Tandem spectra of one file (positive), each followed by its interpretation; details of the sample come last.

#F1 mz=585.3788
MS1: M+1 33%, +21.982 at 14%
585.378   100 "C33H54NaO7+ precursor"
199.022   68 "C6H8NaO6+"
217.033   37 "C6H10NaO7+"
369.353   8 "C27H45+"
163.001   6 "C6H4NaO4+"
147.117   6 "C11H15+"
197.930   6
181.012   5 "C6H6NaO5+"
161.133   4 "C12H17+"
135.117   4 "C10H15+"
95.086   4 "C7H11+"
Result: [M+Na]+ of C33H54O7; a weak lead is Cholesterol glucosiduronate, CC(C)CCCC(C)C1CCC2C3CC=C4CC(OC5OC(C(=O)O)C(O)C(O)C5O)CCC4(C)C3CCC12C or something close to it. Likely class: Steroids and steroid derivatives. Retention 198 s. CE 30.
Structure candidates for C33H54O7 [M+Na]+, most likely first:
- Cholesterol glucosiduronate, CC(C)CCCC(C)C1CCC2C3CC=C4CC(OC5OC(C(=O)O)C(O)C(O)C5O)CCC4(C)C3CCC12C: 53%
- none of these: 47%

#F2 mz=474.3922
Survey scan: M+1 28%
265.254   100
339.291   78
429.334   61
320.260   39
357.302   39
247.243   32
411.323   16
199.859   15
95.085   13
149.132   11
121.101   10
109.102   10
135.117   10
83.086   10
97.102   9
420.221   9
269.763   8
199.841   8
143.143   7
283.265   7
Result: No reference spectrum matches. Candidate ion formulas, none certain: C25H52N3O5+ (score 0.60, explains 75%). The first would be C25H51N3O5 as [M+H]+. If C25H52N3O5+: main product ions: 429.334 C23H45N2O5+, 411.323 C23H43N2O4+, 357.302 C21H41O4+, 339.291 C21H39O3+, 283.265 C18H35O2+, 265.254 C18H33O+, 247.243 C18H31+, 149.132 C11H17+, 143.143 C9H19O+, 135.117 C10H15+, 121.101 C9H13+, 109.102 C8H13+, 97.102 C7H13+, 95.085 C7H11+, 83.086 C6H11+. Losses from the precursor: C2H7N to 429.334. Retention 142 s. CE 30.

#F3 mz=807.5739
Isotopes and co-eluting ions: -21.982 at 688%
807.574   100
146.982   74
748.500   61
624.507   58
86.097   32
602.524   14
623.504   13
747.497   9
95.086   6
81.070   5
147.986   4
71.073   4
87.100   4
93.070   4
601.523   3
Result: Probably PC O-36:4;O, C44H82NO8P, as [M+Na]+. What was isolated is the M+1 isotope of that ion. Retention 317 s. CE 30.

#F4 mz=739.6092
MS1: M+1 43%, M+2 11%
381.299   100 "C21H42NaO4+"
Result: Probably MG 18:0, C21H42O4, as [2M+Na]+. This ion alone may not settle the call. Retention 200 s. CE 30.

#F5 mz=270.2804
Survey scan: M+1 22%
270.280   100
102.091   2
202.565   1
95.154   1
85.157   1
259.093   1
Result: Ion formula C17H36NO+; adduct and structure open. This scan alone may not settle the call. Retention 160 s. CE 30.

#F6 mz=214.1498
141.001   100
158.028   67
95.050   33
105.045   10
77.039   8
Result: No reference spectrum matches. No formula scored well. The spectrum may be mixed. Retention 622 s. CE 30.

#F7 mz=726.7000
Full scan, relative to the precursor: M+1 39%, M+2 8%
102.128   100
85.101   22 "C6H13+"
Result: Tentative composition C45H92NO5+. Retention 496 s. CE 30.

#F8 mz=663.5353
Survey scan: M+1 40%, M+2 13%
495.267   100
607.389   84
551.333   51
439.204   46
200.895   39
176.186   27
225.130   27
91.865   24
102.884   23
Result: Ion formula C39H76KO5+; adduct and structure open. This ion alone may not settle the call. Much of the strong signal is not assigned to this ion. Retention 495 s. CE 30.

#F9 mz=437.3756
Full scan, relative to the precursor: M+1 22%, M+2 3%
356.296   100 "C24H38NO+ loss of C2H11NO2"
339.269   20
374.306   13 "C24H40NO2+ loss of C2H9NO"
392.319   9
321.258   5
210.186   4 "C13H24NO+"
Result: C26H49N2O3+; most likely C26H45NO3 as [M+NH4]+. No structure assigned. Likely class: Steroids and steroid derivatives. Retention 43 s. CE 30.

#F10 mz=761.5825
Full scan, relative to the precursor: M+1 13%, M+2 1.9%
184.074   100 "C5H15NO4P+"
185.078   36
186.079   27
761.582   13 "C41H82N2O8P+ precursor"
86.097   12 "C5H12N+"
125.000   5 "C2H6O4P+"
Result: Tentative composition C41H82N2O8P+. This ion alone may not settle the call. Retention 310 s. CE 30.

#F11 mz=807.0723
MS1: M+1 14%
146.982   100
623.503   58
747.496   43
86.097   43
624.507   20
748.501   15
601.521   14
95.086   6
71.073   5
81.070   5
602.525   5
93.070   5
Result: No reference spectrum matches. No formula scored well. Low-mass fragments fit 95.086 C7H11+, 86.097 C5H12N+, 81.070 C6H9+. Retention 318 s. CE 30.

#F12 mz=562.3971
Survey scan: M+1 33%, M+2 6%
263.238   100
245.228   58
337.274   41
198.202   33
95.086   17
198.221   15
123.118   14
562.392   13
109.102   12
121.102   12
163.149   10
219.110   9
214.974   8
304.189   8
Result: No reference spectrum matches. Candidate ion formulas, none certain: C29H56NO9+ (score 0.85, explains 68%). If C29H56NO9+: fragment formulas: 337.274 C21H37O3+, 263.238 C18H31O+, 245.228 C18H29+, 163.149 C12H19+, 123.118 C9H15+, 121.102 C9H13+, 109.102 C8H13+, 95.086 C7H11+. Retention 91 s. CE 30.

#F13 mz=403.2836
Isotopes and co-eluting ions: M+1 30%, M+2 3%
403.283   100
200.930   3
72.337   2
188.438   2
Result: Ion formula C23H40NaO4+; adduct and structure open. This ion alone may not settle the call. Retention 151 s. CE 30.

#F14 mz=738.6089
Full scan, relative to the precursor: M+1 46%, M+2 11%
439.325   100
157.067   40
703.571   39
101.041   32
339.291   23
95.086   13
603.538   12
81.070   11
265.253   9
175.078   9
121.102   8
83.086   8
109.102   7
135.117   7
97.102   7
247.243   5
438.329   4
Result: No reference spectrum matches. No formula scored well. Losses from the precursor: H2O + NH3 to 703.571. Low-mass fragments fit 135.117 C10H15+, 121.102 C9H13+, 109.102 C8H13+, 97.102 C7H13+, 95.086 C7H11+, 83.086 C6H11+, 81.070 C6H9+. Retention 172 s. CE 30.

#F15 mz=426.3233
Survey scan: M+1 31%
355.265   100 "C24H35O2+ loss of H9NO3"
373.275   33 "C24H37O3+ loss of 2 H2O + NH3"
196.983   5
Result: Tentatively cholic acid, CC(CCC(=O)O)C1CCC2C3C(O)CC4CC(O)CCC4(C)C3CC(O)C12C (C24H40O5, [M+NH4]+). Likely class: Steroids and steroid derivatives. Retention 39 s. CE 30.
Structure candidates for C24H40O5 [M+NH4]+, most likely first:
- cholic acid, CC(CCC(=O)O)C1CCC2C3C(O)CC4CC(O)CCC4(C)C3CC(O)C12C: 64%
- avicholic acid, CC(CCC(=O)O)C1C(O)CC2C3C(O)CC4CC(O)CCC4(C)C3CCC21C: 4%
- none of these: 32%

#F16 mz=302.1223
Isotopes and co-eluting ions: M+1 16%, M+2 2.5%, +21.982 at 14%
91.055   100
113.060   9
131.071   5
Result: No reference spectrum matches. Candidate ion formulas, none certain: C17H20NO2S+ (score 0.52, explains 84%). The first would be C17H19NO2S as [M+H]+. If C17H20NO2S+: main product ions: 113.060 C6H9O2+, 91.055 C7H7+. Retention 42 s. CE 30.

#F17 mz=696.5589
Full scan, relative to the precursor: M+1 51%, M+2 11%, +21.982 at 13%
414.302   100 "C26H40NO3+"
339.270   35 "C24H35O+"
321.259   22 "C24H33+"
76.040   15 "C2H6NO2+"
215.180   10 "C16H23+"
158.082   9 "C7H12NO3+"
211.149   9 "C16H19+"
229.160   7 "C16H21O+"
201.164   7 "C15H21+"
135.118   7 "C10H15+"
161.133   6 "C12H17+"
149.133   5 "C11H17+"
107.086   5 "C8H11+"
147.117   5 "C11H15+"
229.196   4 "C17H25+"
159.118   4 "C12H15+"
95.086   4 "C7H11+"
239.180   4 "C18H23+"
Result: Tentative composition C44H74NO5+. Retention 275 s. CE 30.

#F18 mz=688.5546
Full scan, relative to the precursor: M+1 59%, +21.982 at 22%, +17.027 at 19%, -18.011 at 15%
414.302   100 "C26H40NO3+"
339.270   28 "C24H35O+"
321.260   16
76.040   12 "C2H6NO2+"
215.181   11
201.165   5 "C15H21+"
Result: [M+H]+ of C42H73NO6; a weak lead is CCCCCCCCCCCCCCCC(=O)OC1CCC2(C)C(CCC3C2CC(O)C2(C)C(C(C)CCC(=O)NCC(=O)O)CCC32)C1 or something close to it. Likely class: Steroids and steroid derivatives. Retention 271 s. CE 30.
Structure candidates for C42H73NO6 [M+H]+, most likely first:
- CCCCCCCCCCCCCCCC(=O)OC1CCC2(C)C(CCC3C2CC(O)C2(C)C(C(C)CCC(=O)NCC(=O)O)CCC32)C1: 56%
- CCCCCCCCCCCCCCCC(=O)OC1CC2C(CCC3CC(O)CCC32C)C2CCC(C(C)CCC(=O)NCC(=O)O)C12C (in silico): 3%
- none of these: 41%

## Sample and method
Source: Homo sapiens
Mass spectrometer: Thermo Q Exactive Plus Orbitrap
Time: time point 10
Material: jejunum lumen supernatant
Method: CSH, positive mode
Run details: factor: Time point 10
Project: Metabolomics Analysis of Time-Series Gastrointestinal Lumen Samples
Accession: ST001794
